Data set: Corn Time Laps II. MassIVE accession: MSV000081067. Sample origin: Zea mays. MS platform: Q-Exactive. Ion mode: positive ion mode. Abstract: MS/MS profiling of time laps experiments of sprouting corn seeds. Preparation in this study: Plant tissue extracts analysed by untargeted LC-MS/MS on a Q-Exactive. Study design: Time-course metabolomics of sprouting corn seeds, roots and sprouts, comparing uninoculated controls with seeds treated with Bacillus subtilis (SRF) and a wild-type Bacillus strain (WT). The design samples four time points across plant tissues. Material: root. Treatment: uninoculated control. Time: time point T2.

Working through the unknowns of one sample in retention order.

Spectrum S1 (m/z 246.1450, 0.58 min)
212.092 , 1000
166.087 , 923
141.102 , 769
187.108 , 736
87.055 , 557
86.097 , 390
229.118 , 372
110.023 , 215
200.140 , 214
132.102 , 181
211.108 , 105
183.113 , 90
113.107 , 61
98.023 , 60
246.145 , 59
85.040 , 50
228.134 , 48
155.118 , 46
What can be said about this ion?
Ion C10H20N3O4+, likely [M+H]+ of C10H19N3O4; structure open. Estimated probability 0.98.
Annotated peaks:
- 246.145 C10H20N3O4+ (precursor)
- 229.118 C10H17N2O4+ (loss of NH3)
- 228.134 C10H18N3O3+ (loss of H2O)
- 211.108 C10H15N2O3+ (loss of H2O + NH3)
- 200.140 C9H18N3O2+ (loss of CH2O2)
- 187.108 C8H15N2O3+ (loss of C2H5NO)
- 183.113 C9H15N2O2+ (loss of CH5NO2)
- 166.087 C9H12NO2+ (loss of CH8N2O2)
- 155.118 C8H15N2O+ (loss of C2H5NO3)
- 141.102 C7H13N2O+
- 132.102 C6H14NO2+
- 113.107 C6H13N2+
- 110.023 C5H4NO2+
- 98.023 C4H4NO2+
- 87.055 C3H7N2O+
- 86.097 C5H12N+
- 85.040 C3H5N2O+
Ranked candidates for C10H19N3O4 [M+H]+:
- 0.18 Asparaginyl-Isoleucine, CCC(C)C(NC(=O)C(N)CC(N)=O)C(=O)O
- 0.04 Asn-Leu, CC(C)CC(NC(=O)C(N)CC(N)=O)C(=O)O
- 0.78 something else

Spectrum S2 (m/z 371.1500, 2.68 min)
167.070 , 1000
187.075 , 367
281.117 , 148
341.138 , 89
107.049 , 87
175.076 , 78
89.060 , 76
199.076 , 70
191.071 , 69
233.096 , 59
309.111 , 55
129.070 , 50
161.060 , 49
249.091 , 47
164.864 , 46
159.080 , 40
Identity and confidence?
Tentative composition C21H23O6+. Estimated probability 0.88.
Annotated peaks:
- 341.138 C20H21O5+ (loss of CH2O)
- 309.111 C19H17O4+ (loss of C2H6O2)
- 281.117 C18H17O3+ (loss of C3H6O3)
- 249.091 C17H13O2+
- 233.096 C17H13O+
- 199.076 C13H11O2+
- 191.071 C11H11O3+
- 187.075 C12H11O2+
- 175.076 C11H11O2+
- 167.070 C9H11O3+
- 161.060 C10H9O2+
- 159.080 C11H11O+
- 129.070 C10H9+
- 107.049 C7H7O+
Ranked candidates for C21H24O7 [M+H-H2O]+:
- 0.20 Simulanol, COc1cc(C2Oc3c(OC)cc(C=CCO)cc3C2CO)cc(OC)c1O
- 0.80 something else

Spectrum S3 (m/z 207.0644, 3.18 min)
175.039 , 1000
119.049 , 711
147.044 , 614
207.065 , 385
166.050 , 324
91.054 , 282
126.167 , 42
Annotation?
[M+H-H2O]+ of C11H12O5, probably Sinapic acid, COc1cc(C=CC(=O)O)cc(OC)c1O. Estimated probability 0.90.
Annotated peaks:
- 207.065 C11H11O4+ (precursor)
- 175.039 C10H7O3+ (loss of CH4O)
- 147.044 C9H7O2+ coumaroyl acylium
- 119.049 C8H7O+ (loss of C3H4O3)
- 91.054 C7H7+ benzyl/tropylium
Ranked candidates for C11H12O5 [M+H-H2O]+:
- 0.90 Sinapic acid, COc1cc(C=CC(=O)O)cc(OC)c1O
- 0.10 something else

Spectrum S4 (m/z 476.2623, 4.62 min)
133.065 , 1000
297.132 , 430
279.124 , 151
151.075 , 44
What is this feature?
Tentative composition C26H38NO7+. Estimated probability 0.52.
Annotated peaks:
- 297.132 C15H21O6+
- 279.124 C15H19O5+
- 151.075 C9H11O2+
- 133.065 C9H9O+

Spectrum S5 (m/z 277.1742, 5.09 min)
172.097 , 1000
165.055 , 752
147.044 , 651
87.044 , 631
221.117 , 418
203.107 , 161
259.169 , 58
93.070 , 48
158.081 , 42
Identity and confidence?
Tentative composition C12H25N2O5+. A better scan would help confirm this. Estimated probability 0.79.
Annotated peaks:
- 172.097 C8H14NO3+
- 158.081 C7H12NO3+
- 147.044 C9H7O2+
- 93.070 C7H9+
- 87.044 C4H7O2+

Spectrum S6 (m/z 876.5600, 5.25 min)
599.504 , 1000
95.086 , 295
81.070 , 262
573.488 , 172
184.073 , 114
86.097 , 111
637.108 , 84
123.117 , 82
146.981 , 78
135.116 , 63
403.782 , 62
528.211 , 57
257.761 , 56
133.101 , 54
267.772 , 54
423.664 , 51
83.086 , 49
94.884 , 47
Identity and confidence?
Ion C45H83NO13P+, likely [M+NH4]+ of C45H79O13P; structure open. Estimated probability 0.73.
Annotated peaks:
- 599.504 C39H67O4+
- 573.488 C37H65O4+
- 184.073 C5H15NO4P+
- 135.116 C10H15+
- 133.101 C10H13+
- 123.117 C9H15+
- 95.086 C7H11+
- 83.086 C6H11+
- 81.070 C6H9+

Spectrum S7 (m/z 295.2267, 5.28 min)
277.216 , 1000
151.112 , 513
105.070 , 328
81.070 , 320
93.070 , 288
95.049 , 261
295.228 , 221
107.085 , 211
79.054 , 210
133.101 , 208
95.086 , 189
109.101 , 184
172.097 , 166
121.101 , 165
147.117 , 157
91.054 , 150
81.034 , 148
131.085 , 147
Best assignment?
Tentatively the lipid FA 18:3;O (C18H30O3, [M+H]+). Estimated probability 0.54.
Annotated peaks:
- 295.228 C18H31O3+ (precursor)
- 277.216 C18H29O2+ (loss of H2O)
- 151.112 C10H15O+
- 147.117 C11H15+
- 133.101 C10H13+
- 131.085 C10H11+
- 121.101 C9H13+
- 109.101 C8H13+
- 107.085 C8H11+
- 105.070 C8H9+
- 95.086 C7H11+
- 95.049 C6H7O+
- 93.070 C7H9+
- 91.054 C7H7+
- 81.070 C6H9+
- 81.034 C5H5O+
- 79.054 C6H7+

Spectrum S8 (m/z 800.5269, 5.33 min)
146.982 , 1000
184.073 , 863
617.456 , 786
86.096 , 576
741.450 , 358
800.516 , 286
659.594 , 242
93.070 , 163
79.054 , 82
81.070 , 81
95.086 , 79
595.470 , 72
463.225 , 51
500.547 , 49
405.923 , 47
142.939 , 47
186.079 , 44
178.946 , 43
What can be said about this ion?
Fragments with one fitting formula: 95.086 C7H11+, 93.070 C7H9+, 86.096 C5H12N+, 81.070 C6H9+, 79.054 C6H7+. No formula scored well. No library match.

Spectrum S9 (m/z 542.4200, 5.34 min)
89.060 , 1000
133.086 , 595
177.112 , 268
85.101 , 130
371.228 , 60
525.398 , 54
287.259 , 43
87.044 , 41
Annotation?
Fragments with one fitting formula: 133.086 C6H13O3+, 89.060 C4H9O2+, 85.101 C6H13+. Often a marker: 133.086 (polyethylene glycol unit), 89.060 (polyethylene glycol unit); isomers are possible. No formula scored well. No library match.

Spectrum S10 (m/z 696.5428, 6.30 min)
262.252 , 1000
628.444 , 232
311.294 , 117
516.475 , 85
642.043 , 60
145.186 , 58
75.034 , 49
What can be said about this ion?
Tentative composition C40H74NO8+. Estimated probability 0.79.
Annotated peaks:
- 311.294 C20H39O2+
- 262.252 C18H32N+

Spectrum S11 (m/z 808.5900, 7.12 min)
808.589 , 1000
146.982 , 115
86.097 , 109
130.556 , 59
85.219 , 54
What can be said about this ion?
Tentative composition C44H83NNaO10+. Another ion of the same compound would help confirm this.
